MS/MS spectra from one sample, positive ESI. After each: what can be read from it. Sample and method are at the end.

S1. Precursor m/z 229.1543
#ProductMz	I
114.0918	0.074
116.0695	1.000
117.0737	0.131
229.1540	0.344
Likely formula C11H20N2O3 ([M+H]+, ion C11H21N2O3+). Likely class: Carboxylic acids and derivatives. (p = 0.84). Retention time: 1.3 min.
Assigned peaks: 114.0918 C6H12NO+; 116.0695 C5H10NO2+; 229.1540 C11H21N2O3+ precursor

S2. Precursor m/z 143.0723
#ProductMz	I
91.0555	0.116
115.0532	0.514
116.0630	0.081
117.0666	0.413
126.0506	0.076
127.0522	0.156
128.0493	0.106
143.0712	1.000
Low-mass fragments fit 128.0493 C9H6N+, 115.0532 C9H7+. No confident formula. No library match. Retention time: 1.4 min.

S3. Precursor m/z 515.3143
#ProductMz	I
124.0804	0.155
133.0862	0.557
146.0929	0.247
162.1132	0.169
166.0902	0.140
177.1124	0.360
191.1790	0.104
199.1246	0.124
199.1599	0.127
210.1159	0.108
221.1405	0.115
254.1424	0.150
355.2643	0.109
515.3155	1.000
Low-mass fragments fit 133.0862 C6H13O3+. No confident formula. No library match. Retention time: 4.9 min.

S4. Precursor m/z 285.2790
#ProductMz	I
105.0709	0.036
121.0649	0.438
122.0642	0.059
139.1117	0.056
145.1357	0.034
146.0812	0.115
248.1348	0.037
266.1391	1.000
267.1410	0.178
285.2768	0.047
Tentative composition C18H37O2+. Some main peaks are unassigned, so the spectrum may be mixed. Retention time: 0.7 min.

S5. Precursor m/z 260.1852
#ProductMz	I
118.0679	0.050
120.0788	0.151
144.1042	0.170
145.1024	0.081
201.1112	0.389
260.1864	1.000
Tentative composition C13H26NO4+. (p = 0.79). Retention time: 3.6 min.
Assigned peaks: 201.1112 C10H17O4+ loss of C3H9N; 260.1864 C13H26NO4+ precursor

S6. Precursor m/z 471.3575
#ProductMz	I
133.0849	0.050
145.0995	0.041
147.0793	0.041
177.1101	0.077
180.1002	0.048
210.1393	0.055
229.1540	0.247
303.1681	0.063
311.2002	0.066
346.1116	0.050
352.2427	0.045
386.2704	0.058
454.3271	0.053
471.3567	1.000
Tentative composition C29H47N2O3+. Retention time: 4.0 min.

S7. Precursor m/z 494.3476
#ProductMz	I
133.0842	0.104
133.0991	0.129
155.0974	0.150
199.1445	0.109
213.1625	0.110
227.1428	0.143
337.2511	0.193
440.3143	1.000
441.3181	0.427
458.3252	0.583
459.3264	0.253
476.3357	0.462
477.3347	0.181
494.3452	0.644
Likely formula C28H47NO6 ([M+H]+, ion C28H48NO6+). Likely class: Steroids and steroid derivatives. (p = 0.88). Retention time: 4.4 min.
Assigned peaks: 213.1625 C16H21+; 227.1428 C16H19O+; 440.3143 C28H42NO3+ loss of 3 H2O; 458.3252 C28H44NO4+ loss of 2 H2O; 476.3357 C28H46NO5+ loss of H2O; 494.3452 C28H48NO6+ precursor

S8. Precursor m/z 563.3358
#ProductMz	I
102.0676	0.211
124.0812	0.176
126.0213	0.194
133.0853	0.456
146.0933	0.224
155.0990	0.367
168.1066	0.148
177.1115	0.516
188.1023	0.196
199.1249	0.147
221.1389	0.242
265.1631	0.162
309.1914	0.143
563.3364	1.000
No confident formula. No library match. Retention time: 4.9 min.

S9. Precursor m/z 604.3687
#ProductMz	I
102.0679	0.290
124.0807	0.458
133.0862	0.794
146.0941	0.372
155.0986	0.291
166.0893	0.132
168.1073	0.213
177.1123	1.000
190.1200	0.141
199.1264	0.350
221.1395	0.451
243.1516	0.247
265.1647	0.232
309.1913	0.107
Low-mass fragments fit 133.0862 C6H13O3+. No confident formula. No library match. Retention time: 4.9 min.

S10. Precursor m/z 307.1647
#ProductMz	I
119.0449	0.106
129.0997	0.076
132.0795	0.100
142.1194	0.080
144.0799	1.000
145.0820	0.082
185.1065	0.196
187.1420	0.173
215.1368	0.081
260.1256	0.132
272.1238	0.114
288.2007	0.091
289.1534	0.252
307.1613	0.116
Precursor loses H2O to 289.1534. Ranked ion formulas (unconfirmed): C16H23N2O4+, score 0.84. Top candidate: [M+H]+ of C16H22N2O4. Assuming C16H23N2O4+: fragment formulas: 289.1534 C16H21N2O3+, 185.1065 C12H13N2+, 144.0799 C10H10N+, 119.0449 C3H7N2O3+. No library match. Retention time: 3.1 min.

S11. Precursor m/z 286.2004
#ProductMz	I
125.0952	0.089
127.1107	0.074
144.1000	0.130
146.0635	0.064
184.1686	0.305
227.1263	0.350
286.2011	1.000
Tentative composition C15H28NO4+. (p = 0.50). Retention time: 4.0 min.
Assigned peaks: 125.0952 C8H13O+; 127.1107 C8H15O+; 184.1686 C11H22NO+; 227.1263 C12H19O4+ loss of C3H9N; 286.2011 C15H28NO4+ precursor

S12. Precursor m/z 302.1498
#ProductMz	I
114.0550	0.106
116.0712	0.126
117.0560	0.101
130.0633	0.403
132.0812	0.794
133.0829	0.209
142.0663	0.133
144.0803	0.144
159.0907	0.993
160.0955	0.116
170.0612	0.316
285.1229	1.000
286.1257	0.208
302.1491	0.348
Likely trp-pro, NC(Cc1c[nH]c2ccccc12)C(=O)N1CCCC1C(=O)O or a close isomer (C16H19N3O3, [M+H]+). Likely class: Carboxylic acids and derivatives. A better scan would help confirm this. (p = 0.88). Retention time: 3.4 min.
Assigned peaks: 114.0550 C5H8NO2+; 116.0712 C5H10NO2+; 132.0812 C9H10N+; 144.0803 C10H10N+; 159.0907 C10H11N2+; 285.1229 C16H17N2O3+ loss of NH3; 302.1491 C16H20N3O3+ precursor
Possible structures for C16H19N3O3 [M+H]+ (probability): trp-pro, NC(Cc1c[nH]c2ccccc12)C(=O)N1CCCC1C(=O)O: 0.88; something else: 0.12

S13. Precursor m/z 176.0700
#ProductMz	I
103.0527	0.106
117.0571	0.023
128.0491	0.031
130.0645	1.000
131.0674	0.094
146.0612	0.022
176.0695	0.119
Likely Indole-3-acetic acid, O=C(O)Cc1c[nH]c2ccccc12 (C10H9NO2, [M+H]+). (p = 0.71). Retention time: 3.9 min.
Assigned peaks: 130.0645 C9H8N+ indolylmethyl (quinolinium); 176.0695 C10H10NO2+ precursor
Possible structures for C10H9NO2 [M+H]+ (probability): Indole-3-acetic acid, O=C(O)Cc1c[nH]c2ccccc12: 0.71; something else: 0.29

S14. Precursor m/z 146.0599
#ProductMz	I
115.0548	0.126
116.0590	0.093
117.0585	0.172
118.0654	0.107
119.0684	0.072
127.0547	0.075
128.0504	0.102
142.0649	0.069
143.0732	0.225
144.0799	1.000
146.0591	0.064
Composition C9H8NO+; not identified further. Possibly formed in the source. Some main peaks are unassigned, so the spectrum may be mixed. Retention time: 1.4 min.

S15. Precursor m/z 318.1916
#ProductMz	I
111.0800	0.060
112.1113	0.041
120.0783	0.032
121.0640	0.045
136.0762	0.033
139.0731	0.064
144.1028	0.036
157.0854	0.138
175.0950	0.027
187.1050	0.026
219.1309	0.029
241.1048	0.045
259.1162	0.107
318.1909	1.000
Probably CAR 8:1;O2, C15H27NO6, as [M+H]+. (p = 0.76). Retention time: 3.2 min.
Assigned peaks: 111.0800 C7H11O+; 112.1113 C7H14N+; 121.0640 C8H9O+; 136.0762 C8H10NO+; 157.0854 C8H13O3+; 259.1162 C12H19O6+ loss of C3H9N; 318.1909 C15H28NO6+ precursor

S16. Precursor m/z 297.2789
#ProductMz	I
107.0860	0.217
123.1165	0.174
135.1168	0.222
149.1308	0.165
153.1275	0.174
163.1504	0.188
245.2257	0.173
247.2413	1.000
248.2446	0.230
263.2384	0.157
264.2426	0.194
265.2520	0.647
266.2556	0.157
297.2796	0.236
Likely formula C19H36O2 ([M+H]+, ion C19H37O2+). Likely class: Fatty Acyls. (p = 0.92). Retention time: 1.1 min.
Assigned peaks: 107.0860 C8H11+; 123.1165 C9H15+; 135.1168 C10H15+; 153.1275 C10H17O+; 245.2257 C18H29+ loss of CH8O2; 247.2413 C18H31+ loss of CH6O2; 265.2520 C18H33O+ loss of CH4O; 297.2796 C19H37O2+ precursor

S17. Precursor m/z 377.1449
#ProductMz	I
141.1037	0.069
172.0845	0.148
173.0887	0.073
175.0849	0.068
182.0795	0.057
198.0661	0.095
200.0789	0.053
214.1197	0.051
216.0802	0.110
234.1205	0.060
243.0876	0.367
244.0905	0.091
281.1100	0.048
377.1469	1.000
Likely Riboflavin, Cc1cc2nc3c(=O)[nH]c(=O)nc-3n(CC(O)C(O)C(O)CO)c2cc1C (C17H20N4O6, [M+H]+). (p = 0.88). Retention time: 3.3 min.
Assigned peaks: 182.0795 C7H10N4O2+•; 198.0661 C11H8N3O+; 200.0789 C8H12N2O4+•; 216.0802 C16H10N+; 243.0876 C12H11N4O2+ (piece *n1c2nc(=O)[nH]c(=O)c-2nc2cc(C)c(C)cc21); 377.1469 C17H21N4O6+ precursor
Possible structures for C17H20N4O6 [M+H]+ (probability): Riboflavin, Cc1cc2nc3c(=O)[nH]c(=O)nc-3n(CC(O)C(O)C(O)CO)c2cc1C: 0.88; something else: 0.12

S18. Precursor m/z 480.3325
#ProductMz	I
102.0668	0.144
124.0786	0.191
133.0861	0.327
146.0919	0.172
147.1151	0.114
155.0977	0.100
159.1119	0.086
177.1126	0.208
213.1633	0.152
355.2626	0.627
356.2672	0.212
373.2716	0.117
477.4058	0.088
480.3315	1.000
Likely formula C27H45NO6 ([M+H]+, ion C27H46NO6+). (p = 0.72). Retention time: 4.8 min.
Assigned peaks: 213.1633 C16H21+; 355.2626 C24H35O2+; 373.2716 C24H37O3+; 480.3315 C27H46NO6+ precursor
Possible structures for C27H45NO6 [M+H]+ (probability): CNCC(=O)OC1CCC2(C)C(C1)CC(O)C1C2CC(O)C2(C)C(C(C)CCC(=O)O)CCC12: 0.34; CCNC(=O)OC1CCC2(C)C(C1)CC(O)C1C2CC(O)C2(C)C(C(C)CCC(=O)O)CCC12: 0.13; CC(CCNC(=O)CCC(=O)O)C1CCC2C3C(O)CC4CC(O)CCC4(C)C3CC(O)C12C: 0.06; COC1CCC2(C)C(C1)CC(O)C1C2CC(O)C2(C)C(C(C)CCC(=O)NCC(=O)O)CCC12: 0.04; something else: 0.43

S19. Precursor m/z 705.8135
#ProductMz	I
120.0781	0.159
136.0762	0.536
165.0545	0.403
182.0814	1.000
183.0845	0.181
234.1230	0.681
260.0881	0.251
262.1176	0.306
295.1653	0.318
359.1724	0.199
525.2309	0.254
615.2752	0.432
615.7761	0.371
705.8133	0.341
Low-mass fragments fit 136.0762 C8H10NO+. No confident formula. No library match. Retention time: 3.9 min.

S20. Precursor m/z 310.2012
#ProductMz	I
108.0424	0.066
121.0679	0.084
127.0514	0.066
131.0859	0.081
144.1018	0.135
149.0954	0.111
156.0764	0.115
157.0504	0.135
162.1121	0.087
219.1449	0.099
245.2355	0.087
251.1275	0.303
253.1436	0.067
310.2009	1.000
Tentative composition C17H28NO4+. (p = 0.79). Retention time: 4.3 min.
Assigned peaks: 131.0859 C10H11+; 144.1018 C7H14NO2+; 149.0954 C10H13O+; 162.1121 C7H16NO3+; 251.1275 C14H19O4+ loss of C3H9N; 253.1436 C14H21O4+ loss of C3H7N; 310.2009 C17H28NO4+ precursor

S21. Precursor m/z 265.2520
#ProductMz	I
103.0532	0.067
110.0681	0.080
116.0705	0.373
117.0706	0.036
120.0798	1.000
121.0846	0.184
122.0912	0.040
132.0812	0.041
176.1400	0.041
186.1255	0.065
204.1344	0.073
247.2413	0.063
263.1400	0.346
No confident formula. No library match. Retention time: 3.2 min.

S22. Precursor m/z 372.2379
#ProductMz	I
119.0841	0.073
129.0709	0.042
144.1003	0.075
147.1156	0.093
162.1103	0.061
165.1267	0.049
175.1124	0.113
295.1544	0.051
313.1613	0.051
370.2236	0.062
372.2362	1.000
Tentative composition C19H34NO6+. Retention time: 4.2 min.

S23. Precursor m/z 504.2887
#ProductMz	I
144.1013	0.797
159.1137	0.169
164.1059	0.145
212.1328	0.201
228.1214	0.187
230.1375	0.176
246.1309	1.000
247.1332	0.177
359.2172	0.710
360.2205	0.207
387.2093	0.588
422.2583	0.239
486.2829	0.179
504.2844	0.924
No confident formula. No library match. Retention time: 3.7 min.

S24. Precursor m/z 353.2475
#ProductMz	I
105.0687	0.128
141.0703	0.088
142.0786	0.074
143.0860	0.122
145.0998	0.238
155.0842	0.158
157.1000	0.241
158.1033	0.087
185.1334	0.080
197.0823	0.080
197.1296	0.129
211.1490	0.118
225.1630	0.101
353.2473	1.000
Composition C24H33O2+; not identified further. Another ion of the same compound would help confirm this. Retention time: 4.6 min.

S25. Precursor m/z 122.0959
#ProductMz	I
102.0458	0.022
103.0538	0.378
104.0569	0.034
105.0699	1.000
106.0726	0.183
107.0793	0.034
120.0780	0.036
Composition C8H12N+; not identified further. A better scan would help confirm this. (p = 0.90). Retention time: 0.9 min.
Assigned peaks: 105.0699 C8H9+ loss of NH3

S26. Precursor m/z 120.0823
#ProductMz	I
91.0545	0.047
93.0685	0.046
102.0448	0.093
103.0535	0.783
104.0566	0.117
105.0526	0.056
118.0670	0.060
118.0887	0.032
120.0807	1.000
Low-mass fragments fit 91.0545 C7H7+. No confident formula. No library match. Retention time: 0.5 min.

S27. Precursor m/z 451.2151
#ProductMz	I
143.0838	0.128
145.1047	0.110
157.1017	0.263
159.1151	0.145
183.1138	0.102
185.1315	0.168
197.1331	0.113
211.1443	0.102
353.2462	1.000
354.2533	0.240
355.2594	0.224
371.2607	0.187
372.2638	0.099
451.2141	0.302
Low-mass fragments fit 157.1017 C12H13+. No confident formula. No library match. Retention time: 4.6 min.

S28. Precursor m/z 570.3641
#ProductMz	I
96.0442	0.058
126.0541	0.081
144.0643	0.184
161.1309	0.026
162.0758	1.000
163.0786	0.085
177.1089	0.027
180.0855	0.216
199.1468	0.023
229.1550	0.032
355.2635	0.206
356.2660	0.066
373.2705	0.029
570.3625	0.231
No confident formula. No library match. Retention time: 4.2 min.

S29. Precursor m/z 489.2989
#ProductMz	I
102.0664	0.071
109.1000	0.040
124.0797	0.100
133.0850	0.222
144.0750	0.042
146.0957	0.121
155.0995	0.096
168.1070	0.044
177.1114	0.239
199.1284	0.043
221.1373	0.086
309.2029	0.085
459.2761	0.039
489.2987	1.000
Low-mass fragments fit 146.0957 C10H12N+. No confident formula. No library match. Retention time: 4.7 min.

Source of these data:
Organism: Homo sapiens
Acquired on: maXis
Study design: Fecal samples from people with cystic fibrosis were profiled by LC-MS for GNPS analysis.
Sample: material: feces; clinical group: cystic fibrosis
Project: CF Fecal study
